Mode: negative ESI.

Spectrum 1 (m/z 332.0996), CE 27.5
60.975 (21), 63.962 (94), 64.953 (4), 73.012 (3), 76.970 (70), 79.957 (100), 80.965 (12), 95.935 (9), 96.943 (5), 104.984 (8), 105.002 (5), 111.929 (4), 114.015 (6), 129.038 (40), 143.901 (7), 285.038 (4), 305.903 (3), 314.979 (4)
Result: Tentative formulas, best first: C14H22NO4S2- 0.81. The first would be C14H23NO4S2 as [M-H]-. Assuming C14H22NO4S2-: fragments: 129.038 C6H9OS-, 105.002 C3H5O2S-, 104.984 C3H5S2-, 96.943 HO2S2-, 80.965 HO3S-, 76.970 CHO2S-, 64.953 HS2-, 60.975 CHOS-.

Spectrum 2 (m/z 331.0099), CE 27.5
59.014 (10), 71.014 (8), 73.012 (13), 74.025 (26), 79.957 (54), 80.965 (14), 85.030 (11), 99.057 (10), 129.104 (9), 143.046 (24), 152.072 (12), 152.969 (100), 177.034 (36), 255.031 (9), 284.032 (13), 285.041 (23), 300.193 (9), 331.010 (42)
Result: Low-mass fragments fit 143.046 C5H7N2O3-, 129.104 C6H13N2O-, 99.057 C4H7N2O-, 85.030 C4H5O2-, 74.025 C2H4NO2-, 71.014 C3H3O2-, 59.014 C2H3O2-. Commonly read as 74.025 (glycinate), though other structures fit.

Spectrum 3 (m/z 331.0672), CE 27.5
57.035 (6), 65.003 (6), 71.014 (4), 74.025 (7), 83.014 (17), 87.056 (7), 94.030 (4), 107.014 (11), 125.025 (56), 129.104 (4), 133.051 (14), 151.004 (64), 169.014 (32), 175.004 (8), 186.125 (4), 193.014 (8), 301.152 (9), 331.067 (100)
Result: Tentatively O=C(O)c1c(O)cc(OC2OC(CO)C(O)C(O)C2O)cc1O or a related isomer (C13H16O10, [M-H]-).
Structure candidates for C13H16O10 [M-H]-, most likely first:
O=C(O)c1c(O)cc(OC2OC(CO)C(O)C(O)C2O)cc1O (0.18)
O=C(O)c1c(O)cc(O)cc1OC1OC(CO)C(O)C(O)C1O (0.05)
something else (0.77)
Fragment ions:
m/z 57.035 C3H5O-
m/z 65.003 C4HO-
m/z 71.014 C3H3O2-
m/z 83.014 C4H3O2-
m/z 125.025 C6H5O3-
m/z 133.051 C5H9O4-
m/z 169.014 C7H5O5-
m/z 193.014 C9H5O5-
m/z 331.067 C13H15O10- precursor

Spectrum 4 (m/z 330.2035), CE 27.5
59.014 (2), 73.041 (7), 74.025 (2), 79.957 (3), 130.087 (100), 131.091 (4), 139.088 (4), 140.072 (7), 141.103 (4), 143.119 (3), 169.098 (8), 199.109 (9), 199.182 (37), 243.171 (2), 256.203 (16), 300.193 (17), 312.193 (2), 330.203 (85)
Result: Tentatively Ser-Leu-Ile, CCC(C)C(NC(=O)C(CC(C)C)NC(=O)C(N)CO)C(=O)O or a related isomer (C15H29N3O5, [M-H]-). Likely class: Carboxylic acids and derivatives.
Structure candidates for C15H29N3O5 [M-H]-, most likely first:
Ser-Leu-Leu, CC(C)CC(NC(=O)C(CC(C)C)NC(=O)C(N)CO)C(=O)O (0.06)
Ser-Ile-Leu, CCC(C)C(NC(=O)C(N)CO)C(=O)NC(CC(C)C)C(=O)O (0.05)
Ser-Ile-Ile, CCC(C)C(NC(=O)C(NC(=O)C(N)CO)C(C)CC)C(=O)O (0.04)
Ser-Leu-Ile, CCC(C)C(NC(=O)C(CC(C)C)NC(=O)C(N)CO)C(=O)O (0.04)
something else (0.81)
Fragment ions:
m/z 73.041 C2H5N2O-
m/z 130.087 C6H12NO2-
m/z 139.088 C7H11N2O-
m/z 140.072 C7H10NO2-
m/z 141.103 C7H13N2O-
m/z 169.098 C8H13N2O2-
m/z 199.109 C9H15N2O3-
m/z 199.182 C11H23N2O-
m/z 256.203 C13H26N3O2-
m/z 300.193 C14H26N3O4-
m/z 330.203 C15H28N3O5- precursor

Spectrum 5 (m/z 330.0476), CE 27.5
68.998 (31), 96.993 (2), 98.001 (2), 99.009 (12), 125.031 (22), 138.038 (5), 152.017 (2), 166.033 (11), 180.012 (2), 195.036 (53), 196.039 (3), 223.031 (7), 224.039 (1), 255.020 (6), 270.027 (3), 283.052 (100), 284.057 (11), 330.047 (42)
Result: Tentative formulas, best first: C13H16NO5S2- 0.20. Low-mass fragments fit 99.009 C4H3O3-.

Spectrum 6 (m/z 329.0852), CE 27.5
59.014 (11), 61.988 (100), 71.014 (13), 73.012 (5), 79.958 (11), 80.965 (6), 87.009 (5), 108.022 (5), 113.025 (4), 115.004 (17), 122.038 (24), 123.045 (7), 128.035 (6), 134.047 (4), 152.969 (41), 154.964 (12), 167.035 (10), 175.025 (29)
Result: Low-mass fragments fit 128.035 C5H6NO3-, 123.045 C7H7O2-, 115.004 C4H3O4-, 71.014 C3H3O2-, 59.014 C2H3O2-.

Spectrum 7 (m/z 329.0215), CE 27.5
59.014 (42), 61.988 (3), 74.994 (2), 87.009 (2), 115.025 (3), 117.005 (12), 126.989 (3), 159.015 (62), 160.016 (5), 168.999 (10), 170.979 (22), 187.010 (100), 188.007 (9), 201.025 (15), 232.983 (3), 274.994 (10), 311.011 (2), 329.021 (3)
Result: Tentative formulas, best first: C8H14N2O8PS- 0.14. Low-mass fragments fit 59.014 C2H3O2-.

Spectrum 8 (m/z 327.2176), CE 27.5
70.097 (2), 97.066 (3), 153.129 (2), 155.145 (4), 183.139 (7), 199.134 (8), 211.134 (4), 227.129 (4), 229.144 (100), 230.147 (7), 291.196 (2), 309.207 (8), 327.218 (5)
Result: Likely formula C18H32O5 ([M-H]-, ion C18H31O5-).
Fragment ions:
m/z 155.145 C10H19O-
m/z 183.139 C11H19O2-
m/z 199.134 C11H19O3-
m/z 211.134 C12H19O3-
m/z 229.144 C12H21O4-
m/z 309.207 C18H29O4-
m/z 327.218 C18H31O5- precursor

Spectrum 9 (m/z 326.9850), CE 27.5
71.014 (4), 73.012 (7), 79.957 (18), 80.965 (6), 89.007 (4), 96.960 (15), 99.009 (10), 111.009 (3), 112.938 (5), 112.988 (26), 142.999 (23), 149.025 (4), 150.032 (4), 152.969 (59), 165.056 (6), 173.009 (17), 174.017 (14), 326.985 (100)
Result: Best ion formula, uncertain: C9H11O9S2-.
Fragment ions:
m/z 71.014 C3H3O2-
m/z 73.012 C3H5S-
m/z 80.965 HO3S-
m/z 89.007 C3H5OS-
m/z 96.960 HO4S-
m/z 99.009 C4H3O3-
m/z 111.009 C5H3O3-
m/z 112.938 HO3S2-
m/z 112.988 C4HO4-
m/z 142.999 C5H3O5-
m/z 149.025 C8H5O3-
m/z 165.056 C9H9O3-
m/z 173.009 C6H5O6-
m/z 174.017 C6H6O6-•
m/z 326.985 C9H11O9S2- precursor

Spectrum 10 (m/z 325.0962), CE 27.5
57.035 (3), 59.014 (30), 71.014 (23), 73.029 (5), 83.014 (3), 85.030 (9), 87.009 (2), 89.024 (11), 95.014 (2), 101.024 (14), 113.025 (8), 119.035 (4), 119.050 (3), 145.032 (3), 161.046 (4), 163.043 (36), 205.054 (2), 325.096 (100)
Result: Tentative formulas, best first: C12H21O8S- 0.87; C15H18ClN2O4- 0.10. Assuming C12H21O8S-: peaks explained: 205.054 C8H13O4S-, 163.043 C6H11O3S-, 161.046 C6H9O5-, 119.050 C8H7O-, 119.035 C4H7O4-, 113.025 C5H5O3-, 101.024 C4H5O3-, 95.014 C5H3O2-, 89.024 C3H5O3-, 87.009 C3H3O3-, 85.030 C4H5O2-, 83.014 C4H3O2-, 73.029 C3H5O2-, 71.014 C3H3O2-, 59.014 C2H3O2-, 57.035 C3H5O-. Neutral losses: C6H10O5 to 163.043.

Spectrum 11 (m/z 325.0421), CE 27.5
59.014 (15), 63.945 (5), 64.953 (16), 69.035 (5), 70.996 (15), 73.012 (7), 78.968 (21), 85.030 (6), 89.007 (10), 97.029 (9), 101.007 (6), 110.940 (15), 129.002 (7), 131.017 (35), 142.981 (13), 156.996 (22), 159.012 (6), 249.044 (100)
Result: Tentative formulas, best first: C11H17O7S2- 0.32; C14H14ClN2O3S- 0.25. Low-mass fragments fit 97.029 C5H5O2-, 85.030 C4H5O2-, 59.014 C2H3O2-.

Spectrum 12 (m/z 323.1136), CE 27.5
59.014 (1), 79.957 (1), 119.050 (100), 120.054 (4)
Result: Likely formula C16H20O7 ([M-H]-, ion C16H19O7-).
Fragment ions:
m/z 119.050 C8H7O-

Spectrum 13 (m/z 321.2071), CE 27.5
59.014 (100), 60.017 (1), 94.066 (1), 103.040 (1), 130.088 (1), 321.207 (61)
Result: Likely formula C19H30O4 ([M-H]-, ion C19H29O4-).
Fragment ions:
m/z 59.014 C2H3O2-
m/z 321.207 C19H29O4- precursor

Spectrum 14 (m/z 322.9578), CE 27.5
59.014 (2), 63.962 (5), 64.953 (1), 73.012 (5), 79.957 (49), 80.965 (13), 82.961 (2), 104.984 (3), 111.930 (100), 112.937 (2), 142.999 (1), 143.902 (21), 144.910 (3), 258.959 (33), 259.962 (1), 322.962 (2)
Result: Reads as inorganic or metal-containing ion.

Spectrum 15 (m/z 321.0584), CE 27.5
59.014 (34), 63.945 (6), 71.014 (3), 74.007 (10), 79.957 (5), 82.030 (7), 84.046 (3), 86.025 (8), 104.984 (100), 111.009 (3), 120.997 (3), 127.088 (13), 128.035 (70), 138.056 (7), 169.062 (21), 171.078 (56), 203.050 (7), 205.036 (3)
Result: Likely formula C11H18N2O5S2 ([M-H]-, ion C11H17N2O5S2-). Likely class: Carboxylic acids and derivatives.
Structure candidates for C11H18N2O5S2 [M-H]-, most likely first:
gamma-glutamyl-S-allylmercaptocysteine, C=CCSSCC(NC(=O)CCC(N)C(=O)O)C(=O)O (0.48)
something else (0.52)
Fragment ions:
m/z 59.014 C2H3O2-
m/z 74.007 C2H4NS-
m/z 82.030 C4H4NO-
m/z 86.025 C3H4NO2-
m/z 127.088 C6H11N2O-
m/z 128.035 C5H6NO3-
m/z 138.056 C7H8NO2-
m/z 169.062 C7H9N2O3-
m/z 171.078 C7H11N2O3-
m/z 203.050 C7H11N2O3S-

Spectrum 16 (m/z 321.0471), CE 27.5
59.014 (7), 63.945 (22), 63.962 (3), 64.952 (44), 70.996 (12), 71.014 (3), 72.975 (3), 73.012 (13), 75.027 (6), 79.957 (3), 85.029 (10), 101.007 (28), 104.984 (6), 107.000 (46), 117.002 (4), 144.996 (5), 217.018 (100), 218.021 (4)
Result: Best ion formula, uncertain: C12H17O6S2-.
Fragment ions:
m/z 59.014 C2H3O2-
m/z 64.952 HS2-
m/z 70.996 C3H3S-
m/z 73.012 C3H5S-
m/z 75.027 C3H7S-
m/z 85.029 C4H5O2-
m/z 101.007 C4H5OS-
m/z 144.996 C5H5O3S-
m/z 217.018 C8H9O5S-

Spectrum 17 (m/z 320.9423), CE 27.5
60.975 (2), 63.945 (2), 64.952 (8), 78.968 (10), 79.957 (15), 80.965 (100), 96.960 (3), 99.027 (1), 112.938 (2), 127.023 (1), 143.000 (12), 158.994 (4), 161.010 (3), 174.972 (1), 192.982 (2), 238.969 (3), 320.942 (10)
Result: Reads as inorganic or metal-containing ion.

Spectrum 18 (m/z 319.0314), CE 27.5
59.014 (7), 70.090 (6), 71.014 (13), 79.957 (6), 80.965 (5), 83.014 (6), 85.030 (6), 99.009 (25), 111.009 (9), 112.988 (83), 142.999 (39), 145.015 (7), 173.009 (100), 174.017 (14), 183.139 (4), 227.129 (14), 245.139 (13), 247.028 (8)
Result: Tentative formulas, best first: C12H15O6S2- 0.82. Assuming C12H15O6S2-: main product ions: 247.028 C9H11O6S-, 173.009 C6H5O6-, 112.988 C4HO4-, 111.009 C5H3O3-, 99.009 C4H3O3-, 85.030 C4H5O2-, 83.014 C4H3O2-, 80.965 HO3S-, 71.014 C3H3O2-, 59.014 C2H3O2-. Neutral losses: C6H8O6 to 142.999.

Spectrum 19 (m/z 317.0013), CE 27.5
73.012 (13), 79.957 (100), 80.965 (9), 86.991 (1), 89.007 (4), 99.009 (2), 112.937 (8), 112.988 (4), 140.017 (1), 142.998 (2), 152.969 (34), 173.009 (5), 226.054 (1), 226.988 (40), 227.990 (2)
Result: Reads as inorganic or metal-containing ion.

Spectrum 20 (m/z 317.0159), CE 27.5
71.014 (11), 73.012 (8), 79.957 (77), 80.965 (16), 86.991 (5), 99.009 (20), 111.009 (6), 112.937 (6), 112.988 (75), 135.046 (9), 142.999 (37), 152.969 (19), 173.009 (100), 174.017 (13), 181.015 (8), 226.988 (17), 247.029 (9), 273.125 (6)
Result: Tentative formulas, best first: C12H13O6S2- 0.89. The first would be C12H14O6S2 as [M-H]-. Assuming C12H13O6S2-: fragment formulas: 247.029 C9H11O6S-, 173.009 C6H5O6-, 152.969 C3H5O3S2-, 142.999 C5H3O5-, 135.046 C8H7O2-, 112.988 C4HO4-, 112.937 HO3S2-, 111.009 C5H3O3-, 99.009 C4H3O3-, 86.991 C3H3OS-, 80.965 HO3S-, 73.012 C3H5S-, 71.014 C3H3O2-.

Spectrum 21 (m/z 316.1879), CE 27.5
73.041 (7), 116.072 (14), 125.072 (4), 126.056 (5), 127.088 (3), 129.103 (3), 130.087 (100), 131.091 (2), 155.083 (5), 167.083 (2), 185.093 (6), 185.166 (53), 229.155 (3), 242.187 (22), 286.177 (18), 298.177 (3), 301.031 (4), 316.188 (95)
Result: Tentatively Ser-Val-Leu, CC(C)CC(NC(=O)C(NC(=O)C(N)CO)C(C)C)C(=O)O or a related isomer (C14H27N3O5, [M-H]-).
Fragment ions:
m/z 73.041 C2H5N2O-
m/z 116.072 C5H10NO2-
m/z 126.056 C6H8NO2-
m/z 130.087 C6H12NO2-
m/z 155.083 C7H11N2O2-
m/z 185.093 C8H13N2O3-
m/z 185.166 C10H21N2O-
m/z 242.187 C12H24N3O2-
m/z 286.177 C13H24N3O4-
m/z 316.188 C14H26N3O5- precursor

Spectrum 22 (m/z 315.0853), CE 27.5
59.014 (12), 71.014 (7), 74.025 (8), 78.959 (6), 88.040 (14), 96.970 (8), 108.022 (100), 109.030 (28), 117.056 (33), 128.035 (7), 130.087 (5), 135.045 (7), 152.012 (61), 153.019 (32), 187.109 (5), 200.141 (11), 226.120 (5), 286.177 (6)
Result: Low-mass fragments fit 130.087 C6H12NO2-, 128.035 C5H6NO3-, 117.056 C5H9O3-, 109.030 C6H5O2-, 88.040 C3H6NO2-, 74.025 C2H4NO2-, 71.014 C3H3O2-, 59.014 C2H3O2-.

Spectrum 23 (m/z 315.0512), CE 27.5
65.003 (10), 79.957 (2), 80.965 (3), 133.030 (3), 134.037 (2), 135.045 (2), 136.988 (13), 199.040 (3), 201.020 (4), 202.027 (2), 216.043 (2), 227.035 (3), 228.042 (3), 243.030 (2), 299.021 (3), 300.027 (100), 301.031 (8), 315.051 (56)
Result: Likely Isorhamnetin, COc1cc(-c2oc3cc(O)cc(O)c3c(=O)c2O)ccc1O or a close isomer (C16H12O7, [M-H]-). Likely class: Flavonoids.
Structure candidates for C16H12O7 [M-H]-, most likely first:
Isorhamnetin, COc1cc(-c2oc3cc(O)cc(O)c3c(=O)c2O)ccc1O (0.34)
Tamarixetin, COc1ccc(-c2oc3cc(O)cc(O)c3c(=O)c2O)cc1O (0.14)
3-O-methylquercetin, COc1c(-c2ccc(O)c(O)c2)oc2cc(O)cc(O)c2c1=O (0.03)
something else (0.49)
Fragment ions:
m/z 65.003 C4HO-
m/z 300.027 C15H8O7-•
m/z 315.051 C16H11O7- precursor

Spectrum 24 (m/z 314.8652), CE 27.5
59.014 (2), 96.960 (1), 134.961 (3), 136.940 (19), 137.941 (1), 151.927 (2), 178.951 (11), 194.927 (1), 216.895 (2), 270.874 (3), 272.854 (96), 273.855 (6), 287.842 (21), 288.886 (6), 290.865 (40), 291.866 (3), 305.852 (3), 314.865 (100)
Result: Reads as inorganic or metal-containing ion.

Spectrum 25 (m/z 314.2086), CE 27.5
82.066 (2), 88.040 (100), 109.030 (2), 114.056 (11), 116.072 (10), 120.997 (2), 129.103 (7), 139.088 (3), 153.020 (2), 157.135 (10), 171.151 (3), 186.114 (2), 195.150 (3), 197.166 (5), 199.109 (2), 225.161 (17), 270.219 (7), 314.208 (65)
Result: Likely formula C15H29N3O4 ([M-H]-, ion C15H28N3O4-).
Structure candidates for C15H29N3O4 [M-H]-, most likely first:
Leu-Leu-Ala, CC(C)CC(N)C(=O)NC(CC(C)C)C(=O)NC(C)C(=O)O (0.13)
Ile-Leu-Ala, CCC(C)C(N)C(=O)NC(CC(C)C)C(=O)NC(C)C(=O)O (0.03)
something else (0.84)
Fragment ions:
m/z 88.040 C3H6NO2-
m/z 114.056 C5H8NO2-
m/z 116.072 C5H10NO2-
m/z 129.103 C6H13N2O-
m/z 157.135 C8H17N2O-
m/z 197.166 C11H21N2O-
m/z 225.161 C12H21N2O2-
m/z 270.219 C14H28N3O2-
m/z 314.208 C15H28N3O4- precursor

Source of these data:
Source given for the study: Allium macrostemon
Acquired on: Q Exactive
Title: Reference metabolome of Allium macrostemon, several tissues, redundant spectra removed
